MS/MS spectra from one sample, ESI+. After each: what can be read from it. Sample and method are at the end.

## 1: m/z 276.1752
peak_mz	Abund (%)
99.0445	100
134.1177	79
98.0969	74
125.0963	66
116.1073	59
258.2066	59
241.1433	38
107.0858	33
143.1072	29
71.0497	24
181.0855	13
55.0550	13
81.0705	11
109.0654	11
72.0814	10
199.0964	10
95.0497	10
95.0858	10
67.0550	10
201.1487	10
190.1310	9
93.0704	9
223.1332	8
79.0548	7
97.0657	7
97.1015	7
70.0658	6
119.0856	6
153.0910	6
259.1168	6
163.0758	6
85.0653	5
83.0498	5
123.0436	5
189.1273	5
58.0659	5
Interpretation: Low-mass fragments fit 134.1177 C6H16NO2+, 119.0856 C9H11+, 98.0969 C6H12N+, 97.1015 C7H13+, 97.0657 C6H9O+, 95.0858 C7H11+, 93.0704 C7H9+, 85.0653 C5H9O+, 83.0498 C5H7O+, 81.0705 C6H9+, 79.0548 C6H7+, 72.0814 C4H10N+, 71.0497 C4H7O+, 70.0658 C4H8N+, 67.0550 C5H7+, 55.0550 C4H7+. No confident formula. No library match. Observed at 3.0 min.

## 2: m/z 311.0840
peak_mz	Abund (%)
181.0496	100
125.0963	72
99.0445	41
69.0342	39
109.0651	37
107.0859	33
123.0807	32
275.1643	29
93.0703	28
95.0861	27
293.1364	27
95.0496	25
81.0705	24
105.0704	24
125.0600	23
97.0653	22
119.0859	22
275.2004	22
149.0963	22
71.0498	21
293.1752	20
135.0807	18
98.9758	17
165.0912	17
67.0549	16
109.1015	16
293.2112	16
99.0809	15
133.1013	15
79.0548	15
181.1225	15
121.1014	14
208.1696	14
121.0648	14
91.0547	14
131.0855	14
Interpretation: Low-mass fragments fit 131.0855 C10H11+, 119.0859 C9H11+, 109.1015 C8H13+, 107.0859 C8H11+, 105.0704 C8H9+, 95.0861 C7H11+, 93.0703 C7H9+, 91.0547 C7H7+, 81.0705 C6H9+, 79.0548 C6H7+, 71.0498 C4H7O+, 69.0342 C4H5O+, 67.0549 C5H7+. No confident formula. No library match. Observed at 3.0 min.

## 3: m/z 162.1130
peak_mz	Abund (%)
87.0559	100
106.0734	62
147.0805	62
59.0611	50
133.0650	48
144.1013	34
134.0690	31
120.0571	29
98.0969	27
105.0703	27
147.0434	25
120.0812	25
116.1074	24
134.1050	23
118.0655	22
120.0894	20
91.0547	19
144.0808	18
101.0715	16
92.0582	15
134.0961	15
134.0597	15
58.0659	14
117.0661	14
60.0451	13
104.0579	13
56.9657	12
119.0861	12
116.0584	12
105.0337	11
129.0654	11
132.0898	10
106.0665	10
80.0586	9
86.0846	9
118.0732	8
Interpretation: The ion is C7H16NO3+. Some main peaks are unassigned, so the spectrum may be mixed. Observed at 3.0 min.

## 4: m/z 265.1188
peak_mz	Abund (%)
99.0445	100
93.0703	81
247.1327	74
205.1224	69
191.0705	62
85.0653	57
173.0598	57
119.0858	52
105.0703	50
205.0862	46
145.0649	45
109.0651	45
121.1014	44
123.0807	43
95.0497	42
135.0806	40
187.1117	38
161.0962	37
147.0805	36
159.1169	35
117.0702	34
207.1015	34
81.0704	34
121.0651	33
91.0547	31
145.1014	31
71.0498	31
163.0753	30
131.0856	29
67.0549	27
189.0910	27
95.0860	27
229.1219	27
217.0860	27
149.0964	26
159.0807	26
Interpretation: Likely Phenylacetylglutamine, NC(=O)CCC(NC(=O)Cc1ccccc1)C(=O)O (C13H16N2O4, [M+H]+). Class: Carboxylic acids and derivatives. This scan alone may not settle the call. Confidence 0.75. Observed at 3.1 min.
Ranked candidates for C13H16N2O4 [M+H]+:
0.75 Phenylacetylglutamine, NC(=O)CCC(NC(=O)Cc1ccccc1)C(=O)O
0.25 none of these
Assigned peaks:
m/z 207.1015 C12H15O3+ (loss of CH2N2O)
m/z 205.0862 C12H13O3+ (loss of CH4N2O)
m/z 191.0705 C11H11O3+ (loss of C2H6N2O)
m/z 189.0910 C12H13O2+ (loss of CH4N2O2)
m/z 173.0598 C11H9O2+ (loss of C2H8N2O2)
m/z 163.0753 C10H11O2+
m/z 161.0962 C11H13O+
m/z 159.1169 C12H15+
m/z 159.0807 C11H11O+
m/z 149.0964 C10H13O+
m/z 147.0805 C10H11O+
m/z 145.1014 C11H13+
m/z 145.0649 C10H9O+
m/z 135.0806 C9H11O+
m/z 131.0856 C10H11+
m/z 123.0807 C8H11O+
m/z 121.0651 C8H9O+
m/z 119.0858 C9H11+
m/z 117.0702 C9H9+
m/z 109.0651 C7H9O+
m/z 105.0703 C8H9+
m/z 99.0445 C5H7O2+
m/z 95.0860 C7H11+
m/z 95.0497 C6H7O+
m/z 93.0703 C7H9+
m/z 91.0547 C7H7+ benzyl/tropylium
m/z 85.0653 C5H9O+
m/z 81.0704 C6H9+
m/z 71.0498 C4H7O+
m/z 67.0549 C5H7+

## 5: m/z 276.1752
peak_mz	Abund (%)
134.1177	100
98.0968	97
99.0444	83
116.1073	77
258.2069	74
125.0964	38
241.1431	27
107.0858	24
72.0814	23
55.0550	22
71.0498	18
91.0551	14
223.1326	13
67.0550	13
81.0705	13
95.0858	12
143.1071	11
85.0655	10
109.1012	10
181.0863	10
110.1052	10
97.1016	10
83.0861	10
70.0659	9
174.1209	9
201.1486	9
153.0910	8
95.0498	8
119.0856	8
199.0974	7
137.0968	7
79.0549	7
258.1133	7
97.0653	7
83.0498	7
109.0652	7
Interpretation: Ion formula probably C20H22N+. This spectrum alone may not be enough to confirm it. Some main peaks are unassigned, so the spectrum may be mixed. Observed at 3.1 min.

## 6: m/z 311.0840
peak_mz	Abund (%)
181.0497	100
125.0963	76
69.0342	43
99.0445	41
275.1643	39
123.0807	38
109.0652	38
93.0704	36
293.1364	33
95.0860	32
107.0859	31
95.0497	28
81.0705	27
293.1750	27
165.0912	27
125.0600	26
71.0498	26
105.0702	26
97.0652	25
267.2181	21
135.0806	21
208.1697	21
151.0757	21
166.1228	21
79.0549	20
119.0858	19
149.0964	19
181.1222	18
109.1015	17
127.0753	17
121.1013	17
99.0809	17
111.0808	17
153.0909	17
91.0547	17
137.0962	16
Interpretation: Low-mass fragments fit 119.0858 C9H11+, 109.1015 C8H13+, 107.0859 C8H11+, 105.0702 C8H9+, 95.0860 C7H11+, 93.0704 C7H9+, 91.0547 C7H7+, 81.0705 C6H9+, 79.0549 C6H7+, 71.0498 C4H7O+, 69.0342 C4H5O+. Possible markers: 91.0547 (benzyl or tropylium). No confident formula. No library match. Observed at 3.1 min.

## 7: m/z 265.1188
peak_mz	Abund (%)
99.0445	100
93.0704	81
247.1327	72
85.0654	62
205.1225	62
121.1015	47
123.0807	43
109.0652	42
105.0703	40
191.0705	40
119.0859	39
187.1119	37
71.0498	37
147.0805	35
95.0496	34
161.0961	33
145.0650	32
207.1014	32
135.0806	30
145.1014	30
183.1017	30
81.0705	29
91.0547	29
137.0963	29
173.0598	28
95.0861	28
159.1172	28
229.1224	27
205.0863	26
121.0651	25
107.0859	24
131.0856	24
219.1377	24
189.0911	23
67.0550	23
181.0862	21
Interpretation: Likely Phenylacetylglutamine, NC(=O)CCC(NC(=O)Cc1ccccc1)C(=O)O (C13H16N2O4, [M+H]+). Class: Carboxylic acids and derivatives. This scan alone may not settle the call. Confidence 0.75. Observed at 3.1 min.
Ranked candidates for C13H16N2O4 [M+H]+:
0.75 Phenylacetylglutamine, NC(=O)CCC(NC(=O)Cc1ccccc1)C(=O)O
0.25 none of these
Assigned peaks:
m/z 207.1014 C12H15O3+ (loss of CH2N2O)
m/z 205.0863 C12H13O3+ (loss of CH4N2O)
m/z 191.0705 C11H11O3+ (loss of C2H6N2O)
m/z 189.0911 C12H13O2+ (loss of CH4N2O2)
m/z 183.1017 C10H15O3+ (loss of C3H2N2O)
m/z 181.0862 C10H13O3+ (loss of C3H4N2O)
m/z 173.0598 C11H9O2+ (loss of C2H8N2O2)
m/z 161.0961 C11H13O+
m/z 159.1172 C12H15+
m/z 147.0805 C10H11O+
m/z 145.1014 C11H13+
m/z 145.0650 C10H9O+
m/z 137.0963 C9H13O+
m/z 135.0806 C9H11O+
m/z 131.0856 C10H11+
m/z 123.0807 C8H11O+
m/z 121.0651 C8H9O+
m/z 119.0859 C9H11+
m/z 109.0652 C7H9O+
m/z 107.0859 C8H11+
m/z 105.0703 C8H9+
m/z 99.0445 C5H7O2+
m/z 95.0861 C7H11+
m/z 95.0496 C6H7O+
m/z 93.0704 C7H9+
m/z 91.0547 C7H7+ benzyl/tropylium
m/z 85.0654 C5H9O+
m/z 81.0705 C6H9+
m/z 71.0498 C4H7O+
m/z 67.0550 C5H7+

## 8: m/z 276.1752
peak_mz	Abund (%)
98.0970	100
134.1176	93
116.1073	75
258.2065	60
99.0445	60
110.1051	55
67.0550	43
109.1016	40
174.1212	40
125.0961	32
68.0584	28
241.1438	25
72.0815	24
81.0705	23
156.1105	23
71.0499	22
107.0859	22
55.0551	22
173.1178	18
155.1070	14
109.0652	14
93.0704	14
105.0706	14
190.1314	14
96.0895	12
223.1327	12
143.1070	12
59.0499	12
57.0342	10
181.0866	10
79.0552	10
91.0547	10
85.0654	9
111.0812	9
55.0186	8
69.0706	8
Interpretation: Ion formula probably C20H22N+. This spectrum alone may not be enough to confirm it. Some main peaks are unassigned, so the spectrum may be mixed. Observed at 3.1 min.

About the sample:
Source given for the study: chemicals
Instrument: Q Exactive Plus
Dose: 1 uM
Material: phenylacetyl L-glutamine
Time: 10080 min
Setting: Bench surface
Dataset: Swabbing Project Massive Documents data
Tags: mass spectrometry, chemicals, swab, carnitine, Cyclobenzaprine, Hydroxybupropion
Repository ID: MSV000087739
